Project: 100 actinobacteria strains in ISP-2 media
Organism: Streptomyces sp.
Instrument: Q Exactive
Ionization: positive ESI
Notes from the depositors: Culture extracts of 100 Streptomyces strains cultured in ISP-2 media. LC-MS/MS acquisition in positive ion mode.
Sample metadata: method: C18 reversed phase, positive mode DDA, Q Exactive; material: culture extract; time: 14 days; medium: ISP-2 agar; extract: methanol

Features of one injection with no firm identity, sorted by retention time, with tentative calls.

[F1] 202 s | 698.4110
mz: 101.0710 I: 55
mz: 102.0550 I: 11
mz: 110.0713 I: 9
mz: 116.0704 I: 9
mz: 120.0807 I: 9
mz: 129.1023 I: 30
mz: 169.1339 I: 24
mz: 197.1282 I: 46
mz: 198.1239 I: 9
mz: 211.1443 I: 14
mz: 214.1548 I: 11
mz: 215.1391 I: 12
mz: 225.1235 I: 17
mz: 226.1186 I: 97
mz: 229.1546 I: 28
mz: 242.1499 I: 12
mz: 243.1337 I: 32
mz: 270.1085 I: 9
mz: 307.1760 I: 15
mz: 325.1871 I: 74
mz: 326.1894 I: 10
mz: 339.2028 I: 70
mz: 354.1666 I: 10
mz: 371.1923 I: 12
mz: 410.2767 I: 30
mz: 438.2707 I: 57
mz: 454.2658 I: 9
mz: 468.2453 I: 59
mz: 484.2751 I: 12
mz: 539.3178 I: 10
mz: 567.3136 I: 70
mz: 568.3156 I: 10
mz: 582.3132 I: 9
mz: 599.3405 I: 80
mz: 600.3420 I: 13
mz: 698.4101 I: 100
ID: Ion C32H56N7O10+, likely [M+H]+ of C32H55N7O10; structure open. This scan alone may not settle the call. Confidence 0.81.

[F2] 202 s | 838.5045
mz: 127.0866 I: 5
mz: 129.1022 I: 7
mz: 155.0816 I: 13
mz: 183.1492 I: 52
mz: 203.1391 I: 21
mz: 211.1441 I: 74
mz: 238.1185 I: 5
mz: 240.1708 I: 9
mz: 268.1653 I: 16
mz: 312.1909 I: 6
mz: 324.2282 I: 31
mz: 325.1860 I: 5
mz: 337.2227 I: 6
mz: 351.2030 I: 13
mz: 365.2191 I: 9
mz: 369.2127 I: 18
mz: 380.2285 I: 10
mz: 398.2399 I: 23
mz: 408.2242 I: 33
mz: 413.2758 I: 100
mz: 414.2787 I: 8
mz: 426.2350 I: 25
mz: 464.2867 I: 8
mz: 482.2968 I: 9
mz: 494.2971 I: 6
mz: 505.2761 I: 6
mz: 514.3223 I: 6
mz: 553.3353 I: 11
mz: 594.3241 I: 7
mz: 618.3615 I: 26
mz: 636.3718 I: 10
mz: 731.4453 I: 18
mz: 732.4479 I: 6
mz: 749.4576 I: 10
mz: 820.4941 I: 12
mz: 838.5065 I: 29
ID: Precursor loses H2O to 820.4941. Fragments with one fitting formula: 155.0816 C7H11N2O2+, 127.0866 C6H11N2O+.

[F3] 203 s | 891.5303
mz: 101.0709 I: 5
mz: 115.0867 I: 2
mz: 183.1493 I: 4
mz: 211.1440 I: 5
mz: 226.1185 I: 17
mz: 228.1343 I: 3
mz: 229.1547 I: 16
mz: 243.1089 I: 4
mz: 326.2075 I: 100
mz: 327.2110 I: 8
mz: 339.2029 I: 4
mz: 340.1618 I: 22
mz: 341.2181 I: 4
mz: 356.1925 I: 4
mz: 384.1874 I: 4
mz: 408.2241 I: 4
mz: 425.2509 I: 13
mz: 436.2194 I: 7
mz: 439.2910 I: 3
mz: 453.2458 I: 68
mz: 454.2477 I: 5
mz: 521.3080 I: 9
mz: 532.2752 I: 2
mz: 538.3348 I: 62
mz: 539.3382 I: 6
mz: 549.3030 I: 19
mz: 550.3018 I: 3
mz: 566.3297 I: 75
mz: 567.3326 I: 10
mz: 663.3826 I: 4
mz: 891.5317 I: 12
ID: Tentatively CCC(C)C(NC(=O)C(CC(N)=O)NC(=O)C(CCC(N)=O)NC(=O)C1CCCN1C(=O)C(N)CC(C)C)C(=O)N1CCCC1C(=O)N1CCCC1C(=O)NC(CC(C)C)C(=O)O or a related isomer (C42H70N10O11, [M+H]+). Confidence 0.51.
Structure candidates for C42H70N10O11 [M+H]+, most likely first: CCC(C)C(NC(=O)C(CC(N)=O)NC(=O)C(CCC(N)=O)NC(=O)C1CCCN1C(=O)C(N)CC(C)C)C(=O)N1CCCC1C(=O)N1CCCC1C(=O)NC(CC(C)C)C(=O)O: 13%; other: 87%

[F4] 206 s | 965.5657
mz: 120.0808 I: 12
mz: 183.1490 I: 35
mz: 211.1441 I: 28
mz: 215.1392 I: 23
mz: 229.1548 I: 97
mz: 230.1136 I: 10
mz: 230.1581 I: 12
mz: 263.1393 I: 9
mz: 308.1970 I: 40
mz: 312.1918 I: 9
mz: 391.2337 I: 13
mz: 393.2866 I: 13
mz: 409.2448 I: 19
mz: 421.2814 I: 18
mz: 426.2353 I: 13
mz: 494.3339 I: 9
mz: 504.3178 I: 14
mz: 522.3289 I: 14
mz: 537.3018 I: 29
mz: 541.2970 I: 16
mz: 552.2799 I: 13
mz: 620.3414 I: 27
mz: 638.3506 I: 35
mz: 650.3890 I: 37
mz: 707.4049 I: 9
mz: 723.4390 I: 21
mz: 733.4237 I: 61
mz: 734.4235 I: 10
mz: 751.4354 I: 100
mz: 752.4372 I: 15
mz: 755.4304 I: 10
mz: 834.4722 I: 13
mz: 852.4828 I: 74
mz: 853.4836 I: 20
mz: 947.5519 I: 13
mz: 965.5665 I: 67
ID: Tentatively CCC(C)C(N)C(=O)N1CCCC1C(=O)N1CCCC1C(=O)NC(CC(C)C)C(=O)NC(C(=O)NC(CCC(N)=O)C(=O)NC(C(=O)N1CCCC1C(=O)NC(C(=O)O)C(C)C)C(C)O)C(C)O or a related isomer (C45H76N10O13, [M+H]+). Class: Polypeptides. Confidence 0.50.

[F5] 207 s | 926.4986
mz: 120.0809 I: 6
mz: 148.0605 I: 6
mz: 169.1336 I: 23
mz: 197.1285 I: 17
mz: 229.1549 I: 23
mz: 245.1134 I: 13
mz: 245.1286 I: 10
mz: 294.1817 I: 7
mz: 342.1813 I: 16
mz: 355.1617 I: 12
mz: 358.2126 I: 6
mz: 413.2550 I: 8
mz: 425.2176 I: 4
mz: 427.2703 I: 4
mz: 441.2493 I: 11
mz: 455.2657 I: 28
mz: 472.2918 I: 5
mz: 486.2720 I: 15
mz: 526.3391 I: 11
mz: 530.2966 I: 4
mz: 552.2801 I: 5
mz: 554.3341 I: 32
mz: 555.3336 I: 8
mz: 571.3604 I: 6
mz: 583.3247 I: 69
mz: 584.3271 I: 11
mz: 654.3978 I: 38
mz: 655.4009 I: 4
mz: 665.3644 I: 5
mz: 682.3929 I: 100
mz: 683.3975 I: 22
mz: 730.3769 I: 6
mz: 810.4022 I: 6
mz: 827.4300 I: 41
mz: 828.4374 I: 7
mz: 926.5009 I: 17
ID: Tentatively CCC(C)C(NC(=O)C(Cc1ccccc1)NC(=O)C1CCCN1C(=O)C1CCCN1C(=O)C(N)C(C)C)C(=O)NC(CCC(N)=O)C(=O)N1CCCC1C(=O)NC(CCC(=O)O)C(=O)O or a related isomer (C45H67N9O12, [M+H]+). Confidence 0.51.

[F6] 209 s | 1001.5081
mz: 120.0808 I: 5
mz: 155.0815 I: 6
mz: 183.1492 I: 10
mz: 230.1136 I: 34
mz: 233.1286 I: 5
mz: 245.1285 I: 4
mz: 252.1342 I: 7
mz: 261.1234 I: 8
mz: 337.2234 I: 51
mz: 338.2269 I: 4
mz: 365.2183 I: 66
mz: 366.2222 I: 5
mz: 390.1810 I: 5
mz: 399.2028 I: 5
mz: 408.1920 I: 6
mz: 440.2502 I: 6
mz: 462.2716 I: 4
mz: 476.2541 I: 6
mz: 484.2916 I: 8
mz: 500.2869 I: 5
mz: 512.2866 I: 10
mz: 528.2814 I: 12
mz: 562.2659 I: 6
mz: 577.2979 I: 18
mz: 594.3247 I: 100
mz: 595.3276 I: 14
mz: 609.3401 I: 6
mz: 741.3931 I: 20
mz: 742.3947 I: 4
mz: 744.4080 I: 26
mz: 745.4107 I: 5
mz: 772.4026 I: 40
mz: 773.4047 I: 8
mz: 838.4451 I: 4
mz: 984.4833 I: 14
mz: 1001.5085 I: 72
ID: Tentatively CCC(C)C(NC(=O)C1CCCN1C(=O)CNC(=O)C1CCCN1C(=O)C(Cc1ccccc1)NC(=O)C1CCCN1C(=O)C(N)Cc1ccc(O)cc1)C(=O)N1CCCC1C(=O)NC(CC(N)=O)C(=O)O or a related isomer (C50H68N10O12, [M+H]+). Class: Carboxylic acids and derivatives. Confidence 0.51.
Structure candidates for C50H68N10O12 [M+H]+, most likely first: CCC(C)C(NC(=O)C1CCCN1C(=O)CNC(=O)C1CCCN1C(=O)C(Cc1ccccc1)NC(=O)C1CCCN1C(=O)C(N)Cc1ccc(O)cc1)C(=O)N1CCCC1C(=O)NC(CC(N)=O)C(=O)O: 38%; other: 62%

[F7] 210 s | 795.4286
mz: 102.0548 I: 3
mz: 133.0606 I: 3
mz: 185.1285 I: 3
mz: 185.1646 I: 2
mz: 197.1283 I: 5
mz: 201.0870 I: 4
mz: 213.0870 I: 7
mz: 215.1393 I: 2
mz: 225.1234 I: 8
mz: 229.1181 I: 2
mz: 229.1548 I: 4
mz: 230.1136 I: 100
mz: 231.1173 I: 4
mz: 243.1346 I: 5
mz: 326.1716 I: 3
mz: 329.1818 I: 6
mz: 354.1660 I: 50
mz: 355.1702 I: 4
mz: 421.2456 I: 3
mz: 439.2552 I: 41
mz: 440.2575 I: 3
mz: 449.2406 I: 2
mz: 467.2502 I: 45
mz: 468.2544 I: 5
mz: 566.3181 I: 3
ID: Ion C36H59N8O12+, likely [M+H]+ of C36H58N8O12; structure open. Confidence 0.77.
Structure candidates for C36H58N8O12 [M+H]+, most likely first: CCC(C)C(NC(=O)C(CCC(=O)O)NC(=O)C(CC(C)C)NC(=O)C1CCC(=O)N1)C(=O)NC(C(=O)N1CCCC1C(=O)NC(CC(N)=O)C(=O)O)C(C)C (in silico): 8%; CCC(C)C(NC(=O)C1CCC(=O)N1)C(=O)NC(CCC(=O)O)C(=O)NC(C(=O)NC(C(=O)N1CCCC1C(=O)NC(CC(N)=O)C(=O)O)C(C)C)C(C)CC (in silico): 3%; other: 89%

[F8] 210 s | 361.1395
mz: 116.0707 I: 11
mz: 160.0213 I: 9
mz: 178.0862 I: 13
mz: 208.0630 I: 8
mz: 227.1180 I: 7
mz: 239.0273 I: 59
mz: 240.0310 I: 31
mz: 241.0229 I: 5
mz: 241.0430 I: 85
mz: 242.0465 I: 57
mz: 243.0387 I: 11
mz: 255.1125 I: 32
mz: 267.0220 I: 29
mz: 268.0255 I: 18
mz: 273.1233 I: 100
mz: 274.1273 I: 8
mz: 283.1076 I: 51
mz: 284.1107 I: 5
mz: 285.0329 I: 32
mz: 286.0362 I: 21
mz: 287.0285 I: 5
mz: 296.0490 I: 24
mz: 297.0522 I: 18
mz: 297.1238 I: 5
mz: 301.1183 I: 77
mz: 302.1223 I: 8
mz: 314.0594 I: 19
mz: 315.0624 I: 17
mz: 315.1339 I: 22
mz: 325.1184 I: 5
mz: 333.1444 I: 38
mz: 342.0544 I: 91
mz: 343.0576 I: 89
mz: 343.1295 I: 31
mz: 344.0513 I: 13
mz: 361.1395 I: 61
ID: Best ion formula, uncertain: C18H21N2O6+. Much of the strong signal is not assigned to this ion.

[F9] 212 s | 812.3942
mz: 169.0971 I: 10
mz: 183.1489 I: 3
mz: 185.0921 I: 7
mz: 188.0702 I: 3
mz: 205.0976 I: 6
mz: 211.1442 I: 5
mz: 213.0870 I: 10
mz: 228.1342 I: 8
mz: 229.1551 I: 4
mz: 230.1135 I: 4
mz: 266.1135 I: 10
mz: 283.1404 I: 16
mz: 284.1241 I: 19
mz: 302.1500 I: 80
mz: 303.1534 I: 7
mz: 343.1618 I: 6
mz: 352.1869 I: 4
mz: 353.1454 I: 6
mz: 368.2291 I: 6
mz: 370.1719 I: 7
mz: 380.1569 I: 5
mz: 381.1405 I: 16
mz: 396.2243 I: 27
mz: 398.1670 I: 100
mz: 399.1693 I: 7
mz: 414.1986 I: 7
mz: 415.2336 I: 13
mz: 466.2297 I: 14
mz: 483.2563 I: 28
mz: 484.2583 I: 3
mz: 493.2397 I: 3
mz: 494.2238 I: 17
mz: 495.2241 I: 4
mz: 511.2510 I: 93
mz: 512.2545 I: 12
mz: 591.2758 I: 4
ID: Ion C38H54N9O11+, likely [M+H]+ of C38H53N9O11; structure open. Confidence 0.78.

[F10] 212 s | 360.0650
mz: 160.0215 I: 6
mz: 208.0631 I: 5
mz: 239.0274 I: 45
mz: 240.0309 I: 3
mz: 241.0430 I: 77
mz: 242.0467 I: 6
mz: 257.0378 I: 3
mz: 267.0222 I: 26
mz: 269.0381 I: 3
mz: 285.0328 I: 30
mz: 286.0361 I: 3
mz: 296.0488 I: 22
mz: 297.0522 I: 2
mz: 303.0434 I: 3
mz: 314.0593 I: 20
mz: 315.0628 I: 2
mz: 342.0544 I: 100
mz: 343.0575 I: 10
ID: Likely Indolokine A8, O=C(O)CNC(=O)C1=NC(C(=O)O)=C(c2c[nH]c3ccccc23)SC1 (C16H13N3O5S, [M+H]+). Class: Carboxylic acids and derivatives. Confidence 0.74.
Structure candidates for C16H13N3O5S [M+H]+, most likely first: Indolokine A8, O=C(O)CNC(=O)C1=NC(C(=O)O)=C(c2c[nH]c3ccccc23)SC1: 74%; other: 26%

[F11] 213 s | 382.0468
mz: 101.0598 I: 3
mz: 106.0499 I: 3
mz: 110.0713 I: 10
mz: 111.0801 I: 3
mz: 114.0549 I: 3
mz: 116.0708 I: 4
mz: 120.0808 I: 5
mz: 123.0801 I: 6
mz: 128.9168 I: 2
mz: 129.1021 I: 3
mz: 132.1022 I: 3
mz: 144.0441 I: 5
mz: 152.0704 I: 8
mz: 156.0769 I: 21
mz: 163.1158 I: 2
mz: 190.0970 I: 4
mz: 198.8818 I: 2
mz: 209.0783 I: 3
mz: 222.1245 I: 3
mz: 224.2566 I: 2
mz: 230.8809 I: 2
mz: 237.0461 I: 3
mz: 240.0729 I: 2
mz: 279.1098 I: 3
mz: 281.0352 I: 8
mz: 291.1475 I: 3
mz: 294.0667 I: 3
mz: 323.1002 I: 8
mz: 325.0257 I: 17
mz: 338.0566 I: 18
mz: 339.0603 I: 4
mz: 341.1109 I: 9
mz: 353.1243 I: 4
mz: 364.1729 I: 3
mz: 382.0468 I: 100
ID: The ion is C16H13N3NaO5S+. This ion alone may not settle the call.

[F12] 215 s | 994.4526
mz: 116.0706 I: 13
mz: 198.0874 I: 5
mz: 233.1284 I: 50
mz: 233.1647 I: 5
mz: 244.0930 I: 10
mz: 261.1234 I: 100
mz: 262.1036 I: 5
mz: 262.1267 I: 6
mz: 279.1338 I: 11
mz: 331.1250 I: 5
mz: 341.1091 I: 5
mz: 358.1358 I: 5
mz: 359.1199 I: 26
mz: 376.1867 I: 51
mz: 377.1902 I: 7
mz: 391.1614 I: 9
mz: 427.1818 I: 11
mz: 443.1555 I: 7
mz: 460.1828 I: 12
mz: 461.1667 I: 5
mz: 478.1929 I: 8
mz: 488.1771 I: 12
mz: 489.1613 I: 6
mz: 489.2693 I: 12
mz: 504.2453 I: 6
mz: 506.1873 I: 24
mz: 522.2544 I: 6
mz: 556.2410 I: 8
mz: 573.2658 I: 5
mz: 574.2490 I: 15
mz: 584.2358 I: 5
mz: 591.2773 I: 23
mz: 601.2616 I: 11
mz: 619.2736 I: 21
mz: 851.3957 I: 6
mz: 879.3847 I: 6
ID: Best ion formula, uncertain: C47H64N9O15+. Confidence 0.68.

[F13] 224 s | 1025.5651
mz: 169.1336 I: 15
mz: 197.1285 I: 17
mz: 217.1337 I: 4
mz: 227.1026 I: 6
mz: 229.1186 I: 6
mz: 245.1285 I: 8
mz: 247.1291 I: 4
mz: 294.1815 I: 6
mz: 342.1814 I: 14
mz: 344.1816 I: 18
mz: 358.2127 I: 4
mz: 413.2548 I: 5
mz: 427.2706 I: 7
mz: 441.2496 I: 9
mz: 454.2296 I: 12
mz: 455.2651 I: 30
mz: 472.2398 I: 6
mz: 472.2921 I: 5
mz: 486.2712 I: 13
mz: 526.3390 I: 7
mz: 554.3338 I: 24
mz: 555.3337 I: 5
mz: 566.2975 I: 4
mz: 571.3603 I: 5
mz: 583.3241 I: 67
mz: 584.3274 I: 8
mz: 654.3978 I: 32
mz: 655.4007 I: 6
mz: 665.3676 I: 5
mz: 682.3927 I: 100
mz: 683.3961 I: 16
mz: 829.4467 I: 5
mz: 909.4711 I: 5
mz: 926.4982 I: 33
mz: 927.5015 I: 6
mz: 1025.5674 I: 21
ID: Best ion formula, uncertain: C50H77N10O13+. Confidence 0.52.

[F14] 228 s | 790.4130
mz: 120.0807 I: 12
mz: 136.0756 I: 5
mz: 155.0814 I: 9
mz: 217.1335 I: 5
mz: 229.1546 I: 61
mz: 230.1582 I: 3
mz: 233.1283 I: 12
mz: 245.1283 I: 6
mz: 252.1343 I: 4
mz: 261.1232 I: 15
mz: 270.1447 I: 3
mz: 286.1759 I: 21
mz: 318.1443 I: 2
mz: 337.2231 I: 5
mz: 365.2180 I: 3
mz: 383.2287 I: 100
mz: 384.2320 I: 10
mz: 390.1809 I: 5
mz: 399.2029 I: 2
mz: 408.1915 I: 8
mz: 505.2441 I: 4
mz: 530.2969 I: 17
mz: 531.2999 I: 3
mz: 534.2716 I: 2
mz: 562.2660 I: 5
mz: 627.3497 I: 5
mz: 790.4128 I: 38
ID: Likely CCC(C)C(NC(=O)C1CCCN1C(=O)CNC(=O)C1CCCN1C(=O)C(Cc1ccccc1)NC(=O)C1CCCN1C(=O)C(N)Cc1ccc(O)cc1)C(=O)O or a close isomer (C41H55N7O9, [M+H]+). Confidence 0.72.
Structure candidates for C41H55N7O9 [M+H]+, most likely first: CCC(C)C(NC(=O)C1CCCN1C(=O)CNC(=O)C1CCCN1C(=O)C(Cc1ccccc1)NC(=O)C1CCCN1C(=O)C(N)Cc1ccc(O)cc1)C(=O)O: 72%; other: 28%

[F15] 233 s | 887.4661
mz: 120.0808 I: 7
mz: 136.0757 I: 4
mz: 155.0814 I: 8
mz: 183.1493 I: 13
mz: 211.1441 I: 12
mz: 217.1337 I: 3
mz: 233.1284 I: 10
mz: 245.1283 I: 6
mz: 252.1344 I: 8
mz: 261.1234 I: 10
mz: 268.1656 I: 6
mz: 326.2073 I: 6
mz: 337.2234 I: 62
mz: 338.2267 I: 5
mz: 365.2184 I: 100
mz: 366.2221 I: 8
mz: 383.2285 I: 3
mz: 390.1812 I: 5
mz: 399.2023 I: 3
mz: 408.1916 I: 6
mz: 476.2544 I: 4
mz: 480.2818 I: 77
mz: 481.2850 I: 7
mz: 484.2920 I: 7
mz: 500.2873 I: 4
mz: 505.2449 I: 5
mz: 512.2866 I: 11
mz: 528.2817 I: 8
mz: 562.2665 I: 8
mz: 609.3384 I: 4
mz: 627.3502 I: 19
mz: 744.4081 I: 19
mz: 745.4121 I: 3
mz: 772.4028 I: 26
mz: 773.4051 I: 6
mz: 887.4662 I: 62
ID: Ion C46H63N8O10+, likely [M+H]+ of C46H62N8O10; structure open. Class: Carboxylic acids and derivatives. Confidence 0.78.
Structure candidates for C46H62N8O10 [M+H]+, most likely first: CCC(C)C(NC(=O)C1CCCN1C(=O)CNC(=O)C1CCCN1C(=O)C(Cc1ccccc1)NC(=O)C1CCCN1C(=O)C(N)Cc1ccc(O)cc1)C(=O)N1CCCC1C(=O)O: 30%; CC(C)CC(NC(=O)C1CCCN1C(=O)CNC(=O)C1CCCN1C(=O)C(Cc1ccccc1)NC(=O)C1CCCN1C(=O)C(N)Cc1ccc(O)cc1)C(=O)N1CCCC1C(=O)O (in silico): 3%; other: 67%

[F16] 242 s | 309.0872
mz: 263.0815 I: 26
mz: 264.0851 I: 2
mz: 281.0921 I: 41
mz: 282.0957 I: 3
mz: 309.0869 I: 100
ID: Likely Flazin, O=C(O)c1cc2c([nH]c3ccccc32)c(-c2ccc(CO)o2)n1 (C17H12N2O4, [M+H]+). Confidence 0.76.
Structure candidates for C17H12N2O4 [M+H]+, most likely first: Flazin, O=C(O)c1cc2c([nH]c3ccccc32)c(-c2ccc(CO)o2)n1: 76%; other: 24%
